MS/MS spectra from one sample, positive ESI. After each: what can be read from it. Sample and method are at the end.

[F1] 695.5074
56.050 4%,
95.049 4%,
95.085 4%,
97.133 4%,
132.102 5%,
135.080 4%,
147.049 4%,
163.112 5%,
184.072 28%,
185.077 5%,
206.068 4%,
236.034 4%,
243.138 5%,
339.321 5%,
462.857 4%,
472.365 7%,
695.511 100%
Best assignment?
Small ions: 135.080 C9H11O+, 95.085 C7H11+, 95.049 C6H7O+. Formula: undetermined. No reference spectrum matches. Elutes at 8.7 min.

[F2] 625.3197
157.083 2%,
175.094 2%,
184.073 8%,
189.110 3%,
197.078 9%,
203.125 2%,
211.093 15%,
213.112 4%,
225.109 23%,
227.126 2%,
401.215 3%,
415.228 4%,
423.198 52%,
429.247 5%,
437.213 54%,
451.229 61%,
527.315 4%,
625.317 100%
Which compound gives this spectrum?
Ion formula probably C30H50NaO12+. Elutes at 9.4 min.

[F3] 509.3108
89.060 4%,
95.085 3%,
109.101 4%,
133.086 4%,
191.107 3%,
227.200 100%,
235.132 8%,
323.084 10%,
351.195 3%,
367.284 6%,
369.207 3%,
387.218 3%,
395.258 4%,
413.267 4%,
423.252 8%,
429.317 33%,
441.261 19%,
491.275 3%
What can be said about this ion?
Peaks explained: 441.261 C27H37O5+, 423.252 C27H35O4+, 395.258 C26H35O3+, 235.132 C14H19O3+, 227.200 C14H27O2+, 109.101 C8H13+. Ion formula probably C28H45O8+. Confidence 0.84. Elutes at 9.8 min.

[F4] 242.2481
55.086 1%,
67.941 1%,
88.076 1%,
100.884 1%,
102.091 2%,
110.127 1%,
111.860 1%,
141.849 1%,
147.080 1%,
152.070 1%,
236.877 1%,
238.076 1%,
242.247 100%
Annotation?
Ion formula probably C15H32NO+. Elutes at 10.1 min.

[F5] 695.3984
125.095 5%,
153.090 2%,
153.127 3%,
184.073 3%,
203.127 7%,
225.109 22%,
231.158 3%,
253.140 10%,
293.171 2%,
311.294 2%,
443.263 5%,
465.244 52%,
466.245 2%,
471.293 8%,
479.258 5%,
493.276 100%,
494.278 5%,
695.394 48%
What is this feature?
Ion formula probably C35H60NaO12+. Another ion of the same compound would help confirm this. Confidence 0.73. Elutes at 10.5 min.

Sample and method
Source given for the study: environmental samples
Instrument: LTQ Orbitrap Elite
Material: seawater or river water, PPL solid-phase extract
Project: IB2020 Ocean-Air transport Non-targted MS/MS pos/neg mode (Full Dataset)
